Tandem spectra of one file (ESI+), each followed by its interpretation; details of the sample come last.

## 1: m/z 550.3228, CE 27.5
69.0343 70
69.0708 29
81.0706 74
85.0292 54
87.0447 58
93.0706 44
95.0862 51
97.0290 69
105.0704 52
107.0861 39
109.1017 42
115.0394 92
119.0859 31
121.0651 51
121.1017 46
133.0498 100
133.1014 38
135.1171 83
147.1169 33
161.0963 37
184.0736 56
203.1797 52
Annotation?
By mass alone: 147.1169 C11H15+, 135.1171 C10H15+, 133.1014 C10H13+, 133.0498 C5H9O4+, 121.1017 C9H13+, 121.0651 C8H9O+, 119.0859 C9H11+, 115.0394 C5H7O3+, 109.1017 C8H13+, 107.0861 C8H11+, 105.0704 C8H9+, 97.0290 C5H5O2+, 95.0862 C7H11+, 93.0706 C7H9+, 87.0447 C4H7O2+, 85.0292 C4H5O2+, 81.0706 C6H9+. No confident formula. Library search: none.

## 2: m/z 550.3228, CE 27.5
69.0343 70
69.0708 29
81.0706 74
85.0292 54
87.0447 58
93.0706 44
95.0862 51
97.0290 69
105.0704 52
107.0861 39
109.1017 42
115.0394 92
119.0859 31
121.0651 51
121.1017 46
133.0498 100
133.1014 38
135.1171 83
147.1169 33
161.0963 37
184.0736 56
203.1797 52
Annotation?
By mass alone: 147.1169 C11H15+, 135.1171 C10H15+, 133.1014 C10H13+, 133.0498 C5H9O4+, 121.1017 C9H13+, 121.0651 C8H9O+, 119.0859 C9H11+, 115.0394 C5H7O3+, 109.1017 C8H13+, 107.0861 C8H11+, 105.0704 C8H9+, 97.0290 C5H5O2+, 95.0862 C7H11+, 93.0706 C7H9+, 87.0447 C4H7O2+, 85.0292 C4H5O2+, 81.0706 C6H9+. No confident formula. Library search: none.

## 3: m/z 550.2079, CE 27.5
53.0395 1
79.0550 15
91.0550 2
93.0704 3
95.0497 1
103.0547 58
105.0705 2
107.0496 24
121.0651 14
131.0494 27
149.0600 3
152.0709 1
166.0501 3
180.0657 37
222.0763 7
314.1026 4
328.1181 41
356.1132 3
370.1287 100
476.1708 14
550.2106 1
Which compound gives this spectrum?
Formula candidates: C30H32NO9+ 0.75. Under C30H32NO9+: assigned ions: 476.1708 C27H26NO7+, 370.1287 C20H20NO6+, 328.1181 C18H18NO5+, 314.1026 C17H16NO5+, 222.0763 C11H12NO4+, 180.0657 C9H10NO3+, 131.0494 C9H7O+, 121.0651 C8H9O+, 107.0496 C7H7O+, 103.0547 C8H7+, 79.0550 C6H7+. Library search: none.

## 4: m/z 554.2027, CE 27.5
91.0548 21 <C7H7+>
95.0498 20 <C6H7O+>
103.0548 7 <C8H7+>
119.0495 42 <C8H7O+>
123.0444 47 <C7H7O2+>
131.0495 12 <C9H7O+>
137.0599 18 <C8H9O2+>
144.0445 6 <C9H6NO+>
146.0601 13 <C9H8NO+>
147.0442 18 <C9H7O2+>
162.0551 4 <C9H8NO2+>
163.0755 6 <C10H11O2+>
165.0549 14 <C9H9O3+>
176.0708 12 <C10H10NO2+>
178.0864 44 <C10H12NO2+>
190.0503 3 <C10H8NO3+>
204.0657 12 <C11H10NO3+>
222.0763 37 <C11H12NO4+>
386.1235 26 <C20H20NO7+>
390.1552 7 <C20H24NO7+>
522.1772 4 <C28H28NO9+ loss of CH4O>
554.2024 100 <C29H32NO10+ (precursor)>
What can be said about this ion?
Likely formula C29H31NO10 ([M+H]+, ion C29H32NO10+).

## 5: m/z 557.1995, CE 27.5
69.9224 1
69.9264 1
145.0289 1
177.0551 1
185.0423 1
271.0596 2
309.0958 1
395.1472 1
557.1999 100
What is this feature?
Ion formula C27H34NaO11+; adduct and structure open.

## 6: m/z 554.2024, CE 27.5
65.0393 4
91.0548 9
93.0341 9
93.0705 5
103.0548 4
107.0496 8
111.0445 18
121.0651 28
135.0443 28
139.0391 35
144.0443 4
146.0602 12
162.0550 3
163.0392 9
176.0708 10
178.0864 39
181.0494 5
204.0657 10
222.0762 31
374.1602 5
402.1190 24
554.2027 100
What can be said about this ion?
Formula candidates: C29H32NO10+ 0.87. Under C29H32NO10+: fragment formulas: 402.1190 C20H20NO8+, 374.1602 C20H24NO6+, 222.0762 C11H12NO4+, 204.0657 C11H10NO3+, 181.0494 C9H9O4+, 178.0864 C10H12NO2+, 176.0708 C10H10NO2+, 163.0392 C9H7O3+, 162.0550 C9H8NO2+, 146.0602 C9H8NO+, 144.0443 C9H6NO+, 139.0391 C7H7O3+, 135.0443 C8H7O2+, 121.0651 C8H9O+, 111.0445 C6H7O2+, 107.0496 C7H7O+, 103.0548 C8H7+, 93.0705 C7H9+, 93.0341 C6H5O+, 91.0548 C7H7+, 65.0393 C5H5+. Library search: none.

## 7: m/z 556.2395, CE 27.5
85.0291 13 <C4H5O2+>
129.0702 9 <C10H9+>
131.0495 13 <C9H7O+>
137.0599 100 <C8H9O2+>
149.0603 6 <C9H9O2+>
157.0650 12 <C11H9O+>
161.0595 6 <C10H9O2+>
163.0753 8 <C10H11O2+>
175.0754 16 <C11H11O2+>
177.0548 8 <C10H9O3+>
187.0756 18 <C12H11O2+>
189.0912 27 <C12H13O2+>
205.0861 6 <C12H13O3+>
217.0862 22 <C13H13O3+>
235.0967 35 <C13H15O4+>
263.1071 5 <C18H15O2+>
279.1019 7 <C18H15O3+>
291.1017 17 <C19H15O3+>
311.1279 17
323.1280 23
329.1383 15 <C19H21O5+>
341.1384 29
What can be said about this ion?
[M+NH4]+ of C26H34O12; a weak lead is COc1cc(C2OCC(C(O)c3ccc(OC4OC(CO)C(O)C(O)C4O)c(OC)c3)C2CO)ccc1O or something close to it. Likely class: Lignan glycosides.

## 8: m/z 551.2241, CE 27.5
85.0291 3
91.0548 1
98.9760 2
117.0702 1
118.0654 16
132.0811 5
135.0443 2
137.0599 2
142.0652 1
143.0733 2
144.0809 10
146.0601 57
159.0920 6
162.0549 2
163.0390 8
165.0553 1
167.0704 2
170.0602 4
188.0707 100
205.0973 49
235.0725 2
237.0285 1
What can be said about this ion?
By mass alone: 159.0920 C10H11N2+, 144.0809 C10H10N+, 118.0654 C8H8N+. Formula candidates: C26H35N2O11+ 0.46. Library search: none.

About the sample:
Species named by the depositors: Osmanthus fragrans
MS platform: Q Exactive
Dataset: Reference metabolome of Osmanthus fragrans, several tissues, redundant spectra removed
